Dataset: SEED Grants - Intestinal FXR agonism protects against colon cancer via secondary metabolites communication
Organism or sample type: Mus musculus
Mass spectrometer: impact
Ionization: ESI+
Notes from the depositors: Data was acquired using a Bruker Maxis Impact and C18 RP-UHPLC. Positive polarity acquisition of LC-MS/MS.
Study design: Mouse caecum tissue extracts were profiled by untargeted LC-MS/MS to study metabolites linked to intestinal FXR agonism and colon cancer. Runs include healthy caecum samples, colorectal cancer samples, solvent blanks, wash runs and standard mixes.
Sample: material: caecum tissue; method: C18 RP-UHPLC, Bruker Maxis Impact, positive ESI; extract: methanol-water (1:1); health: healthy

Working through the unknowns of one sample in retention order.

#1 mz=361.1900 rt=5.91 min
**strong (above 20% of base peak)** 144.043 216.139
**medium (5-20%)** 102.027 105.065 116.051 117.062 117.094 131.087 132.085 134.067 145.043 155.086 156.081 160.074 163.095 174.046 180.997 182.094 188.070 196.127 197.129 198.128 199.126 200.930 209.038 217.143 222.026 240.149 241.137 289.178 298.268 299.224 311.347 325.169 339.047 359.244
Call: Best ion formula, uncertain: C23H25N2O2+.

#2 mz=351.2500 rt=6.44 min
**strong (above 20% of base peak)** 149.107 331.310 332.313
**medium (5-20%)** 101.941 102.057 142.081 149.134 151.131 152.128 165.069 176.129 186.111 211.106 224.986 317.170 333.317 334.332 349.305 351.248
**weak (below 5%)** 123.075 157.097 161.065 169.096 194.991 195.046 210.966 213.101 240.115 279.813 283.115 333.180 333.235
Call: Composition C19H36NaO4+; not identified further. This ion alone may not settle the call. Much of the strong signal is not assigned to this ion.

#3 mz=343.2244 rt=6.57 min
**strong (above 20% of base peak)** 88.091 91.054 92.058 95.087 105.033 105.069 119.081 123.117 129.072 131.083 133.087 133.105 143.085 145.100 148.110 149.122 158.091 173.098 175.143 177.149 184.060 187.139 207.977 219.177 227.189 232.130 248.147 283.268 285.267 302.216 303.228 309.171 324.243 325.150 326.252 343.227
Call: Best ion formula, uncertain: C20H32NaO3+. A better scan would help confirm this. Much of the strong signal is not assigned to this ion.

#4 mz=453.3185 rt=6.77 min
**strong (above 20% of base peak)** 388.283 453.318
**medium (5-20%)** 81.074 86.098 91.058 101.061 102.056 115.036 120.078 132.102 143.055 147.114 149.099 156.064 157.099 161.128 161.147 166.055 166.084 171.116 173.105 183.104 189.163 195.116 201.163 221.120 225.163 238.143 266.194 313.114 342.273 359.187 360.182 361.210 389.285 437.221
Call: Small ions: 171.116 C13H15+, 161.128 C7H17N2O2+. No confident formula. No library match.

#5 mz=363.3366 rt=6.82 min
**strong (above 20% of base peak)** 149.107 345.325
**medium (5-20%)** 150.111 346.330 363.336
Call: Ion C23H43N2O+, likely [M+H]+ of C23H42N2O; structure open. A better scan would help confirm this. (p = 0.85).
Fragment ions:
m/z 363.336 C23H43N2O+ precursor
m/z 345.325 C23H41N2+ loss of H2O
m/z 149.107 C9H13N2+

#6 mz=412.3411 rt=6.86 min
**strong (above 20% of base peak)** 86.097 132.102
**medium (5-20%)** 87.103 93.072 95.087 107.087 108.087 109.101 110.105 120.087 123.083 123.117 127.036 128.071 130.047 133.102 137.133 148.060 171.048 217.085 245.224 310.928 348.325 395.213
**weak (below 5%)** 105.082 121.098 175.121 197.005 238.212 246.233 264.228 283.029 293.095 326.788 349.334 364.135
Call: Best ion formula, uncertain: C24H46NO4+. This ion alone may not settle the call. (p = 0.76).
Fragment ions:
m/z 348.325 C23H42NO+ loss of CH2O2 + H2O
m/z 148.060 C5H10NO4+
m/z 137.133 C10H17+
m/z 133.102 C10H13+
m/z 132.102 C6H14NO2+
m/z 128.071 C6H10NO2+
m/z 123.117 C9H15+
m/z 109.101 C8H13+

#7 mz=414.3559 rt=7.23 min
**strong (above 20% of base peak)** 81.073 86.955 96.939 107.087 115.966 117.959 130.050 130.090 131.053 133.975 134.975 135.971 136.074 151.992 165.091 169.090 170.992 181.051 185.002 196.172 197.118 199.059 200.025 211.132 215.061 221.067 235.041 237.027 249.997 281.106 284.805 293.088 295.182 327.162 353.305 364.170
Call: Best ion formula, uncertain: C24H48NO4+. A better scan would help confirm this. Much of the strong signal is not assigned to this ion.

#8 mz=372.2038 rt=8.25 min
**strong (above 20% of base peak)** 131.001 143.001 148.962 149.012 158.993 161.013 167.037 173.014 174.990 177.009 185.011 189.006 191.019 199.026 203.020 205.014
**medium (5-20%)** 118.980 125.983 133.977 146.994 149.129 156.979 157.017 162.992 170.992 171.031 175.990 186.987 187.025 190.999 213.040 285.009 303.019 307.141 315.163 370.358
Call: Tentative formulas, best first: C17H31N3O4P+, score 0.11. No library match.
